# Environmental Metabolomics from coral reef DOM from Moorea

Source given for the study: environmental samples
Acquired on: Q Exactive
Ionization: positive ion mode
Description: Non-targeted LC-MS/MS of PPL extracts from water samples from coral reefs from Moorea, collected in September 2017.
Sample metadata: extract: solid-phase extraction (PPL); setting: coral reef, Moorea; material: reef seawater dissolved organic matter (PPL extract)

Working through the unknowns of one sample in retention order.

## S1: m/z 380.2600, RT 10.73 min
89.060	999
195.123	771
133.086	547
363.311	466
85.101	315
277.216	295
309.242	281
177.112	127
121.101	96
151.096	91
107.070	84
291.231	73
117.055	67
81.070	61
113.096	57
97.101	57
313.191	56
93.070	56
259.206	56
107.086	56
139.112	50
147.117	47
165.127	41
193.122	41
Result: Small ions: 151.096 C6H15O4+, 133.086 C6H13O3+, 121.101 C9H13+, 117.055 C5H9O3+, 113.096 C7H13O+, 107.086 C8H11+, 107.070 C4H11O3+, 97.101 C7H13+, 93.070 C7H9+, 89.060 C4H9O2+, 85.101 C6H13+, 81.070 C6H9+. Possible markers: 133.086 (polyethylene glycol unit), 89.060 (polyethylene glycol unit). No confident formula. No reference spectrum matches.

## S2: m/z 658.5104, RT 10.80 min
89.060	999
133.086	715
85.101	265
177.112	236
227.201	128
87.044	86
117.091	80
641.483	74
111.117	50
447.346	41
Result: Tentatively C13-Alcohol-10-ethoxylate, CCCCCCCCCCCCCOCCOCCOCCOCCOCCOCCOCCOCCOCCOCCO or a related isomer (C33H68O11, [M+NH4]+). Class: Organooxygen compounds.
Assigned peaks: 641.483 C33H69O11+ (loss of NH3); 227.201 C14H27O2+; 177.112 C8H17O4+; 133.086 C6H13O3+; 117.091 C6H13O2+; 111.117 C8H15+; 89.060 C4H9O2+; 87.044 C4H7O2+; 85.101 C6H13+
Ranked candidates for C33H68O11 [M+NH4]+: C13-Alcohol-10-ethoxylate, CCCCCCCCCCCCCOCCOCCOCCOCCOCCOCCOCCOCCOCCOCCO, p=41%; CC(C)CCCCCCCCCCOCCOCCOCCOCCOCCOCCOCCOCCOCCOCCO, p=5%; not listed, p=54%

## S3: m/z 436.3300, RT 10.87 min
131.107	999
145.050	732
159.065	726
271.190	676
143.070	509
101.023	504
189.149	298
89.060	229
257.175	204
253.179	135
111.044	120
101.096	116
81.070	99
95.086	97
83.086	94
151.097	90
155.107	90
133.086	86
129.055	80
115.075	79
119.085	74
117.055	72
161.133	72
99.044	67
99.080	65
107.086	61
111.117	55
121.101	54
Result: Small ions: 161.133 C12H17+, 159.065 C7H11O4+, 155.107 C9H15O2+, 151.097 C6H15O4+, 145.050 C6H9O4+, 143.070 C7H11O3+, 133.086 C6H13O3+, 131.107 C7H15O2+, 129.055 C6H9O3+, 121.101 C9H13+, 119.085 C9H11+, 117.055 C5H9O3+, 115.075 C6H11O2+, 111.117 C8H15+, 111.044 C6H7O2+, 107.086 C8H11+, 101.096 C6H13O+, 101.023 C4H5O3+, 99.080 C6H11O+, 99.044 C5H7O2+, 95.086 C7H11+, 89.060 C4H9O2+, 83.086 C6H11+, 81.070 C6H9+. Possible markers: 89.060 (polyethylene glycol unit). No confident formula. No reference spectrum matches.

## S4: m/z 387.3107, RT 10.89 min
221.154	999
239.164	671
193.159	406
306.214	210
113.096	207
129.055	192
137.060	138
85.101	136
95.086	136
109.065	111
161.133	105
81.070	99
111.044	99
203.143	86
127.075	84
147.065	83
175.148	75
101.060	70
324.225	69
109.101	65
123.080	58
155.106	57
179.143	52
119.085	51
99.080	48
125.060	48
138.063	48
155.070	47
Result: Composition C22H43O5+; not identified further. This scan alone may not settle the call.

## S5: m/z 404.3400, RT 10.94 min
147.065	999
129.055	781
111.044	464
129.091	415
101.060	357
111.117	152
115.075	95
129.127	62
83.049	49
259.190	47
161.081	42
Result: Small ions: 147.065 C6H11O4+, 129.127 C8H17O+, 129.091 C7H13O2+, 129.055 C6H9O3+, 115.075 C6H11O2+, 111.117 C8H15+, 111.044 C6H7O2+, 101.060 C5H9O2+. No confident formula. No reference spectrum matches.

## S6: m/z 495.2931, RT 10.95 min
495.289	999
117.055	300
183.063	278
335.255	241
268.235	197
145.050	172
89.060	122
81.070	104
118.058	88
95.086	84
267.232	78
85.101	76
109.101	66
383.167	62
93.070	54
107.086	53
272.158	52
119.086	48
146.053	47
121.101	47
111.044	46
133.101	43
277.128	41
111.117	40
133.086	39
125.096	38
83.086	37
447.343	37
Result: Small ions: 145.050 C6H9O4+, 133.101 C10H13+, 133.086 C6H13O3+, 125.096 C8H13O+, 121.101 C9H13+, 119.086 C9H11+, 117.055 C5H9O3+, 111.117 C8H15+, 111.044 C6H7O2+, 109.101 C8H13+, 107.086 C8H11+, 95.086 C7H11+, 93.070 C7H9+, 89.060 C4H9O2+, 85.101 C6H13+, 83.086 C6H11+, 81.070 C6H9+. Possible markers: 89.060 (polyethylene glycol unit). Tentative formulas, best first: C25H44NaO8+ (81% of fragment height). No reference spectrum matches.

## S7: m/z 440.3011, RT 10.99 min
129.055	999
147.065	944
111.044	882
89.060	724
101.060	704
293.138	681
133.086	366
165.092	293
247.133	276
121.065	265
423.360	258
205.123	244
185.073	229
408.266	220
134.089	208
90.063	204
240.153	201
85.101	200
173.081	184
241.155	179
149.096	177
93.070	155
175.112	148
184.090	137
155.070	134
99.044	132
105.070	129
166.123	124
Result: Ion formula probably C24H42NO6+.
Assigned peaks: 205.123 C13H17O2+; 175.112 C12H15O+; 173.081 C8H13O4+; 166.123 C10H16NO+; 165.092 C10H13O2+; 155.070 C8H11O3+; 149.096 C10H13O+; 147.065 C6H11O4+; 129.055 C6H9O3+; 121.065 C8H9O+; 111.044 C6H7O2+; 105.070 C8H9+; 101.060 C5H9O2+; 99.044 C5H7O2+; 93.070 C7H9+; 85.101 C6H13+

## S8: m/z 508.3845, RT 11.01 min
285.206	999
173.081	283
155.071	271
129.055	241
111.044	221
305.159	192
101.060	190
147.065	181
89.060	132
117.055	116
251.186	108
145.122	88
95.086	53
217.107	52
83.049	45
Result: Composition C26H54NO8+; not identified further. This scan alone may not settle the call.
Assigned peaks: 251.186 C12H27O5+; 217.107 C10H17O5+; 173.081 C8H13O4+; 155.071 C8H11O3+; 147.065 C6H11O4+; 145.122 C8H17O2+; 129.055 C6H9O3+; 117.055 C5H9O3+; 111.044 C6H7O2+; 101.060 C5H9O2+; 95.086 C7H11+; 89.060 C4H9O2+; 83.049 C5H7O+

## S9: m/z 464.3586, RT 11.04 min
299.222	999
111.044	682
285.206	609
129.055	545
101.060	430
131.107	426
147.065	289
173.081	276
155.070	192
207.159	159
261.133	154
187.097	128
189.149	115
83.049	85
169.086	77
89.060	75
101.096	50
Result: C24H50NO7+; most likely C24H46O7 as [M+NH4]+. No structure assigned.
Assigned peaks: 207.159 C10H23O4+; 189.149 C10H21O3+; 187.097 C9H15O4+; 173.081 C8H13O4+; 169.086 C9H13O3+; 155.070 C8H11O3+; 147.065 C6H11O4+; 131.107 C7H15O2+; 129.055 C6H9O3+; 111.044 C6H7O2+; 101.096 C6H13O+; 101.060 C5H9O2+; 83.049 C5H7O+

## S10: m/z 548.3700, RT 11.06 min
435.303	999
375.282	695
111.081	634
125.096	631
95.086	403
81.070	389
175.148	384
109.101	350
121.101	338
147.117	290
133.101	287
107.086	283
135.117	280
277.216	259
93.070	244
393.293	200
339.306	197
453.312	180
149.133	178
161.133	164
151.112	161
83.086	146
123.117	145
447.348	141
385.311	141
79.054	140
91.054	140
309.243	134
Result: Small ions: 161.133 C12H17+, 151.112 C10H15O+, 149.133 C11H17+, 147.117 C11H15+, 135.117 C10H15+, 133.101 C10H13+, 125.096 C8H13O+, 123.117 C9H15+, 121.101 C9H13+, 111.081 C7H11O+, 109.101 C8H13+, 107.086 C8H11+, 95.086 C7H11+, 93.070 C7H9+, 91.054 C7H7+, 83.086 C6H11+, 81.070 C6H9+, 79.054 C6H7+. Tentative formulas, best first: C28H55NO7P+ (89% of fragment height). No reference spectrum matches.

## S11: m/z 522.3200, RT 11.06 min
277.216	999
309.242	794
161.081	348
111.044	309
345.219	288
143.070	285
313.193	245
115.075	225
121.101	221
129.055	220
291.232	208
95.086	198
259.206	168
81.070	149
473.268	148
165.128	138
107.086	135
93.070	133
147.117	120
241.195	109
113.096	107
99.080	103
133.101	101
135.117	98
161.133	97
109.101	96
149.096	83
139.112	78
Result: Small ions: 165.128 C11H17O+, 161.133 C12H17+, 161.081 C7H13O4+, 149.096 C10H13O+, 147.117 C11H15+, 143.070 C7H11O3+, 139.112 C9H15O+, 135.117 C10H15+, 133.101 C10H13+, 129.055 C6H9O3+, 121.101 C9H13+, 115.075 C6H11O2+, 113.096 C7H13O+, 111.044 C6H7O2+, 109.101 C8H13+, 107.086 C8H11+, 99.080 C6H11O+, 95.086 C7H11+, 93.070 C7H9+, 81.070 C6H9+. Tentative formulas, best first: C25H49NO8P+ (100% of fragment height). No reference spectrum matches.

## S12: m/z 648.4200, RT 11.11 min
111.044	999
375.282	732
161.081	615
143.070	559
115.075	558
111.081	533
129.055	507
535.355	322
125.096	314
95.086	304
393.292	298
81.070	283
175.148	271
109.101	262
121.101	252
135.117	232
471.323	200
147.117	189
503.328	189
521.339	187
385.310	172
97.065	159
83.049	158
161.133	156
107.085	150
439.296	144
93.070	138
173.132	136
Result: Small ions: 173.132 C13H17+, 161.133 C12H17+, 161.081 C7H13O4+, 147.117 C11H15+, 143.070 C7H11O3+, 135.117 C10H15+, 129.055 C6H9O3+, 125.096 C8H13O+, 121.101 C9H13+, 115.075 C6H11O2+, 111.081 C7H11O+, 111.044 C6H7O2+, 109.101 C8H13+, 107.085 C8H11+, 97.065 C6H9O+, 95.086 C7H11+, 93.070 C7H9+, 83.049 C5H7O+, 81.070 C6H9+. No confident formula. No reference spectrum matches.

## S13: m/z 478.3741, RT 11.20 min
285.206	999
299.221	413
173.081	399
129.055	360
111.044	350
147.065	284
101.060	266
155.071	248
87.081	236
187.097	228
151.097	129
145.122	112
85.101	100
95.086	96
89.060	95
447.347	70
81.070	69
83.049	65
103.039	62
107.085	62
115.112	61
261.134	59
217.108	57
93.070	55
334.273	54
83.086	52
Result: Composition C25H52NO7+; not identified further. Another ion of the same compound would help confirm this.
Assigned peaks: 261.134 C12H21O6+; 217.108 C10H17O5+; 187.097 C9H15O4+; 173.081 C8H13O4+; 155.071 C8H11O3+; 151.097 C6H15O4+; 147.065 C6H11O4+; 145.122 C8H17O2+; 129.055 C6H9O3+; 115.112 C7H15O+; 111.044 C6H7O2+; 107.085 C8H11+; 103.039 C4H7O3+; 101.060 C5H9O2+; 95.086 C7H11+; 93.070 C7H9+; 87.081 C5H11O+; 85.101 C6H13+; 83.086 C6H11+; 83.049 C5H7O+; 81.070 C6H9+

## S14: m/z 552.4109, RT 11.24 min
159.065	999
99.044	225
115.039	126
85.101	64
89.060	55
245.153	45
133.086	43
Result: C28H58NO9+; most likely C28H54O9 as [M+NH4]+. No structure assigned. Class: Carboxylic acids and derivatives.
Assigned peaks: 245.153 C16H21O2+; 159.065 C7H11O4+; 133.086 C6H13O3+; 115.039 C5H7O3+; 99.044 C5H7O2+; 89.060 C4H9O2+; 85.101 C6H13+
Ranked candidates for C28H54O9 [M+NH4]+: CCCCCCCCCCCCCOCCOCCOCCOCCOCCOC(=O)CCC(=O)OC (in silico), p=14%; CCCCCCCCCCCCCOCCOCCOCCOCCOCCOC(=O)CCCC(=O)O (in silico), p=3%; not listed, p=83%

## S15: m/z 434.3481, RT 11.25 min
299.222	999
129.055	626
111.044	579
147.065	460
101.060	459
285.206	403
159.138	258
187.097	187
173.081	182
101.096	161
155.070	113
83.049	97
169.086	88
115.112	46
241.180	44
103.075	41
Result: Ion formula probably C23H48NO6+.
Assigned peaks: 187.097 C9H15O4+; 173.081 C8H13O4+; 169.086 C9H13O3+; 159.138 C9H19O2+; 155.070 C8H11O3+; 147.065 C6H11O4+; 129.055 C6H9O3+; 115.112 C7H15O+; 111.044 C6H7O2+; 103.075 C5H11O2+; 101.096 C6H13O+; 101.060 C5H9O2+; 83.049 C5H7O+

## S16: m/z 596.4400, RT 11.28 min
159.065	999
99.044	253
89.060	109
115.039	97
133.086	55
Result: Small ions: 159.065 C7H11O4+, 133.086 C6H13O3+, 115.039 C5H7O3+, 99.044 C5H7O2+, 89.060 C4H9O2+. No confident formula. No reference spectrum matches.

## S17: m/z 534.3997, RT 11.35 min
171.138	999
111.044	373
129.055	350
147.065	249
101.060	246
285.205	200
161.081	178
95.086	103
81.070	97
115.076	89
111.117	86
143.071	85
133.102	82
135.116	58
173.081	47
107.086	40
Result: C28H56NO8+; most likely C28H52O8 as [M+NH4]+. No structure assigned.
Assigned peaks: 285.205 C16H29O4+; 173.081 C8H13O4+; 171.138 C10H19O2+; 161.081 C7H13O4+; 147.065 C6H11O4+; 143.071 C7H11O3+; 135.116 C10H15+; 133.102 C10H13+; 129.055 C6H9O3+; 115.076 C6H11O2+; 111.117 C8H15+; 111.044 C6H7O2+; 107.086 C8H11+; 101.060 C5H9O2+; 95.086 C7H11+; 81.070 C6H9+

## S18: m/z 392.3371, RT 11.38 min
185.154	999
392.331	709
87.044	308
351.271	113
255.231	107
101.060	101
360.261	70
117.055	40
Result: Tentative formulas, best first: C21H46NO5+ (70% of fragment height). Assuming C21H46NO5+: peaks explained: 185.154 C11H21O2+, 117.055 C5H9O3+, 101.060 C5H9O2+, 87.044 C4H7O2+. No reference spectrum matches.

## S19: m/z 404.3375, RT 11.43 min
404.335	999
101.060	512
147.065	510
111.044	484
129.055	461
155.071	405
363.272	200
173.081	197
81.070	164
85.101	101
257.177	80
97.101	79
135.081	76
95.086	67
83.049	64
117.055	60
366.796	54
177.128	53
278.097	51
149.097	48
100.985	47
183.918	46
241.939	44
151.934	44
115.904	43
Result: Small ions: 173.081 C8H13O4+, 147.065 C6H11O4+, 129.055 C6H9O3+, 117.055 C5H9O3+, 111.044 C6H7O2+, 101.060 C5H9O2+, 97.101 C7H13+, 95.086 C7H11+, 85.101 C6H13+, 83.049 C5H7O+, 81.070 C6H9+. Tentative formulas, best first: C22H46NO5+ (64% of fragment height). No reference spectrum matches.
